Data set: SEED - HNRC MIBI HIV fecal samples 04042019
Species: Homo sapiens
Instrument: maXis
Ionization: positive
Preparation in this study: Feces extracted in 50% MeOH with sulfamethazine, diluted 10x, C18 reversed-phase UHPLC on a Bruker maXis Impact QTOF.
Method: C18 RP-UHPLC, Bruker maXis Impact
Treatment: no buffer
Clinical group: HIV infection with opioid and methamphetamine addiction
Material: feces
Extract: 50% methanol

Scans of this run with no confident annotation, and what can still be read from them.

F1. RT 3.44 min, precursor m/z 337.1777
> 50 %: 164.071 [C9H10NO2+]. 20–50 %: 136.076 [C8H10NO+]. 5–20 %: 124.076 [C7H10NO+],165.074,182.082 [C9H12NO3+]. ≤ 5 %: 84.081,137.079,233.068,277.098.
Interpretation: Tentative composition C17H25N2O5+. Another ion of the same compound would help confirm this. Estimated probability 0.50.

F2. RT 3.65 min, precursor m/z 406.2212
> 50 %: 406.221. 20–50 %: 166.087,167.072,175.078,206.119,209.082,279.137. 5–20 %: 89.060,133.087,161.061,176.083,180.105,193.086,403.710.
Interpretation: Fragments with one fitting formula: 89.060 C4H9O2+.

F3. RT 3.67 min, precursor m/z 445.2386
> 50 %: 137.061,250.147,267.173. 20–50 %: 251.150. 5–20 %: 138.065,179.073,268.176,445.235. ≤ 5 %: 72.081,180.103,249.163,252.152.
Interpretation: Tentative formulas, best first: C25H34KN4O+ (98% of fragment height). Top candidate: [M+K]+ of C25H34N4O. Assuming C25H34KN4O+: fragments: 267.173 C19H23O+, 72.081 C4H10N+.

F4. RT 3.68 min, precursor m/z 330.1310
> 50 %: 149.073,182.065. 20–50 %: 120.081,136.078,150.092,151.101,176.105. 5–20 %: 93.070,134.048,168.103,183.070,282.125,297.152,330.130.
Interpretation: C17H19N3O2S, seen as [M+H]+; assigned to Ufiprazole, COc1ccc2nc(SCc3ncc(C)c(OC)c3C)[nH]c2c1.

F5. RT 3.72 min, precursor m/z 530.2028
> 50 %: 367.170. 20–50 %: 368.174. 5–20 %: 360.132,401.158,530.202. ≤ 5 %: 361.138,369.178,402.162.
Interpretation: Ion formula C27H28N7O3S+; adduct and structure open.

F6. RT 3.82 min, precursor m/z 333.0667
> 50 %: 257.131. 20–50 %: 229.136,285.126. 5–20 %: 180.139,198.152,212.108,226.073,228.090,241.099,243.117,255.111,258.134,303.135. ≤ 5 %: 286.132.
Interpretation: Reads as metal adduct ion. Estimated probability 0.50.

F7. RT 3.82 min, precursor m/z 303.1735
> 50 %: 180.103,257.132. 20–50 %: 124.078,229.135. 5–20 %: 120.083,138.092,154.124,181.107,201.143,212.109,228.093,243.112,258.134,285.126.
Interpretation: Precursor loses C2H6O to 257.132, C3H9NO2 to 212.109. Fragments with one fitting formula: 138.092 C8H12NO+.

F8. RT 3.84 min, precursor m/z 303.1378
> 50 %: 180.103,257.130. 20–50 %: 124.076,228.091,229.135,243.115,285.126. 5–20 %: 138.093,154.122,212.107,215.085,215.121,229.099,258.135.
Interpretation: Precursor loses H2O to 285.126, CH2O2 to 257.130, C2H4O2 to 243.115, C2H2O3 to 229.135. Fragments with one fitting formula: 124.076 C7H10NO+.

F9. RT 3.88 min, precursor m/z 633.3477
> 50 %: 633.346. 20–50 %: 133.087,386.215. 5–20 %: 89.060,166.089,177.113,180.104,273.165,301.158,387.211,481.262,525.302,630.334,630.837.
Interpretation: Fragments with one fitting formula: 89.060 C4H9O2+.

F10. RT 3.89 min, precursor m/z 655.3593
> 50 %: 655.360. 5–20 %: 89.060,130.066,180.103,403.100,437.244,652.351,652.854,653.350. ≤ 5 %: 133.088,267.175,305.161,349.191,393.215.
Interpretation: Fragments with one fitting formula: 89.060 C4H9O2+.

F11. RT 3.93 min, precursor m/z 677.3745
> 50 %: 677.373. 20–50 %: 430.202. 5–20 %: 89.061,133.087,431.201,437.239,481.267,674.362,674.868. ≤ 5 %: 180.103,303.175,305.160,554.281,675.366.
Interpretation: Fragments with one fitting formula: 89.061 C4H9O2+.

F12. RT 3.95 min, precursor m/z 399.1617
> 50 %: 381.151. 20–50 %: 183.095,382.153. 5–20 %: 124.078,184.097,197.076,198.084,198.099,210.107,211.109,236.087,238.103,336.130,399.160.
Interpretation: Precursor loses H2O to 381.151.

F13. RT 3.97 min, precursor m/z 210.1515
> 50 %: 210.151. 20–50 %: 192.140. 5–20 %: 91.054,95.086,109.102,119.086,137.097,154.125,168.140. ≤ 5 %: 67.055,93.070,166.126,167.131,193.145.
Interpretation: Precursor loses H2O to 192.140, C2H2O to 168.140, C3H9NO2 to 119.086. Fragments with one fitting formula: 137.097 C9H13O+, 67.055 C5H7+.

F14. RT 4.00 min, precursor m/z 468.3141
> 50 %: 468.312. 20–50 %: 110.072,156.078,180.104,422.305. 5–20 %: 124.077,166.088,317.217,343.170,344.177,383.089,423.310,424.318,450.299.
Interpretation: Precursor loses H2O to 450.299, CH2O2 to 422.305.

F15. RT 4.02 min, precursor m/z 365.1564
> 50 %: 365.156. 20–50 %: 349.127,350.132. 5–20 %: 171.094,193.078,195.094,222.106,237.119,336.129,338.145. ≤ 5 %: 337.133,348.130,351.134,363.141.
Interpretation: Precursor loses NH3 to 348.130, HCN to 338.145.

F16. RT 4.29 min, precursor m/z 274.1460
> 50 %: 189.055 [C11H9O3+ (loss of C5H11N)]. 20–50 %: 115.055 [C9H7+],123.045 [C7H7O2+],133.065 [C9H9O+],143.051,147.045 [C9H7O2+],161.060 [C10H9O2+],171.045 [C11H7O2+]. 5–20 %: 105.070 [C8H9+],119.050,124.047,152.107 [C9H14NO+],190.059,274.142 [C16H20NO3+ (precursor)].
Interpretation: Tentatively O=C(C=CC=Cc1ccc(O)c(O)c1)N1CCCCC1 (C16H19NO3, [M+H]+). Estimated probability 0.65.
Possible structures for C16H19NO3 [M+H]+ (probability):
  O=C(C=CC=Cc1ccc(O)c(O)c1)N1CCCCC1 (65%)
  O=C(C=CC=Cc1cccc(O)c1O)N1CCCCC1 (in silico) (3%)
  not listed (32%)

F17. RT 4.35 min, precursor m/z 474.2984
> 50 %: 180.102 [C10H14NO2+]. 20–50 %: 303.171. 5–20 %: 124.076 [C7H10NO+],181.105. ≤ 5 %: 172.133,304.174,353.117.
Interpretation: Tentative composition C24H41N3NaO5+. Another ion of the same compound would help confirm this. Estimated probability 0.54.

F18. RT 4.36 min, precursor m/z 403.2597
> 50 %: 249.160 [C14H21N2O2+],403.262 [C23H35N2O4+ (precursor)]. 5–20 %: 95.084 [C7H11+],166.088,250.165,383.167. ≤ 5 %: 95.061 [C5H7N2+],231.148 [C14H19N2O+],301.148,343.165,353.250,384.169.
Interpretation: [M+H]+ of C23H34N2O4, probably Mandelicacidbenzylester, CC(C)(NC(=O)C1CCC2C3CCC4NC(=O)C=CC4(C)C3CCC12C)C(=O)O. This scan alone may not settle the call. Estimated probability 0.72.
Possible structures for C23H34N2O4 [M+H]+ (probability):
  Mandelicacidbenzylester, CC(C)(NC(=O)C1CCC2C3CCC4NC(=O)C=CC4(C)C3CCC12C)C(=O)O (72%)
  not listed (28%)

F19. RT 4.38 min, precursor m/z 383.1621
> 50 %: 383.162 [C22H19N6O+ (precursor)]. 5–20 %: 183.092 [C12H11N2+]. ≤ 5 %: 129.044 [C8H5N2+],144.055 [C8H6N3+],156.055 [C9H6N3+],156.080 [C11H10N+],157.087,172.099,173.106 [C11H13N2+],184.051 [C10H6N3O+],184.095,195.092 [C13H11N2+],238.098 [C14H12N3O+],351.136 [C21H15N6+ (loss of CH4O)].
Interpretation: [M+H]+ of C22H18N6O, probably Cc1cc(C=CC#N)cc(C)c1Nc1nc(Nc2ccc(C#N)cc2)ncc1O. Estimated probability 0.72.
Possible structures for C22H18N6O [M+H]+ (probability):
  Cc1cc(C=CC#N)cc(C)c1Nc1nc(Nc2ccc(C#N)cc2)ncc1O (72%)
  not listed (28%)

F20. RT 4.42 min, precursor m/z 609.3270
> 50 %: 180.101 [C10H14NO2+]. 20–50 %: 303.169 [C17H23N2O3+]. 5–20 %: 124.075 [C7H10NO+],181.104,301.154 [C17H21N2O3+],304.173,484.242. ≤ 5 %: 164.070,182.080,287.140,317.148 [C17H21N2O4+].
Interpretation: C33H45N4O7+; most likely C33H44N4O7 as [M+H]+. No structure assigned. Class: Tetrapyrroles and derivatives. Estimated probability 0.87.
Possible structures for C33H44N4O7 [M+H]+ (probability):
  CCC1=C(C)C(Cc2[nH]c(Cc3[nH]c(CC4NC(=O)C(C)=C4CCO)c(C)c3CCC(=O)O)c(CCC(=O)O)c2C)NC1=O (30%)
  CC=C1C(=O)NC(Cc2[nH]c(Cc3[nH]c(=CC4NC(=O)C(C)C4CC)c(=CO)c3CCC(=O)O)c(CCC(=O)O)c2C)C1C (4%)
  CCC1C(=O)NC(Cc2[nH]c(Cc3[nH]c(C=C4NC(=O)C(C)C4CC)c(C)c3CCC(=O)O)c(CCC(=O)O)c2C)C1=CO (4%)
  not listed (62%)

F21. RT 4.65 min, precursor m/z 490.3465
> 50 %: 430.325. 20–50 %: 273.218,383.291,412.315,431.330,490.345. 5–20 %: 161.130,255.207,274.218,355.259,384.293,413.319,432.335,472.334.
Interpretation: Precursor loses H2O to 472.334, C2H4O2 to 430.325.

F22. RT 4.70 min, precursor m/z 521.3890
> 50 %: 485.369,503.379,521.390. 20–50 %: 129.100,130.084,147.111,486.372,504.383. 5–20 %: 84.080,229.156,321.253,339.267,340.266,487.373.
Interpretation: Precursor loses H2O to 503.379, 2 H2O to 485.369. Fragments with one fitting formula: 147.111 C6H15N2O2+, 84.080 C5H10N+.

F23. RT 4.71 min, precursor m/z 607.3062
> 50 %: 166.084. 20–50 %: 148.073,291.167. 5–20 %: 133.084,167.088,180.099,273.157. ≤ 5 %: 149.079,274.160,292.170,299.135,303.167,480.208 [C26H30N3O6+],482.221.
Interpretation: C33H43N4O7+; most likely C33H42N4O7 as [M+H]+. No structure assigned. Class: Tetrapyrroles and derivatives. Estimated probability 0.72.

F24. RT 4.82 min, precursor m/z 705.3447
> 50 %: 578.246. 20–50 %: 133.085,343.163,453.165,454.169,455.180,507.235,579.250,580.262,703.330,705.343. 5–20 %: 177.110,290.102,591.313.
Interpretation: Tentative composition C32H58KO14+. Another ion of the same compound would help confirm this.

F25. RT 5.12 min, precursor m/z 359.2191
> 50 %: 359.219 [C20H32NaO4+ (precursor)]. 20–50 %: 109.100,133.100 [C10H13+],135.116 [C10H15+],215.179 [C16H23+],357.279. 5–20 %: 93.069 [C7H9+],95.087 [C7H11+],107.085 [C8H11+],147.116 [C11H15+],149.131,159.115,161.130,175.147 [C13H19+].
Interpretation: Ion formula C20H32NaO4+; adduct and structure open. This scan alone may not settle the call. Estimated probability 0.91.

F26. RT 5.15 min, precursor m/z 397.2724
> 50 %: 397.272 [C24H38NaO3+ (precursor)]. 20–50 %: 154.124. 5–20 %: 109.100 [C8H13+],133.066 [C9H9O+],147.116 [C11H15+],208.078,215.181 [C16H23+],218.118,235.146,253.156 [C16H22NaO+],275.200 [C18H27O2+],358.294.
Interpretation: Tentative composition C24H38NaO3+. This scan alone may not settle the call. Estimated probability 0.79.

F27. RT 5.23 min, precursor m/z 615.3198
> 50 %: 89.060,133.086,177.113,313.155. 20–50 %: 102.068,124.081,144.078,146.094 [C8H13NNa+],166.090,188.105,202.084,314.158,325.156,615.318 [C33H44N4NaO6+ (precursor)].
Interpretation: Tentatively Urobilinogen, CCC1=C(C)C(Cc2[nH]c(Cc3[nH]c(CC4NC(=O)C(C)=C4CC)c(C)c3CCC(=O)O)c(CCC(=O)O)c2C)NC1=O (C33H44N4O6, [M+Na]+). Class: Tetrapyrroles and derivatives. This scan alone may not settle the call. Estimated probability 0.62.
Possible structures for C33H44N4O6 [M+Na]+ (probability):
  Urobilinogen, CCC1=C(C)C(Cc2[nH]c(Cc3[nH]c(CC4NC(=O)C(C)=C4CC)c(C)c3CCC(=O)O)c(CCC(=O)O)c2C)NC1=O (62%)
  CCC1=C(C)C(Cc2[nH]c(Cc3[nH]c(CC4NC(=O)C(CC)=C4C)c(C)c3CCC(=O)O)c(CCC(=O)O)c2C)NC1=O (6%)
  not listed (32%)

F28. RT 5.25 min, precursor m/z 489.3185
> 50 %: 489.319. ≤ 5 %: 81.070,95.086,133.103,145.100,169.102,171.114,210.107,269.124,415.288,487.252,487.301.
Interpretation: Tentative composition C27H46NaO6+. This scan alone may not settle the call.

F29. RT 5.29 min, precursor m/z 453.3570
> 50 %: 399.326 [C27H43O2+ (loss of 3 H2O)]. 20–50 %: 145.101 [C11H13+],381.314 [C27H41O+ (loss of H8O4)],400.328. 5–20 %: 119.086 [C9H11+],133.102 [C10H13+],159.117 [C12H15+],199.148 [C15H19+],213.165 [C16H21+],227.179 [C17H23+],253.195,255.209,291.230 [C19H31O2+],417.336 [C27H45O3+ (loss of 2 H2O)].
Interpretation: [M+H]+ of C27H48O5; probably Latimerol, CC(CCCC(CO)CO)C1CCC2C3C(O)CC4CC(O)CCC4(C)C3CC(O)C12C or a near isomer. Class: Steroids and steroid derivatives. Estimated probability 0.87.
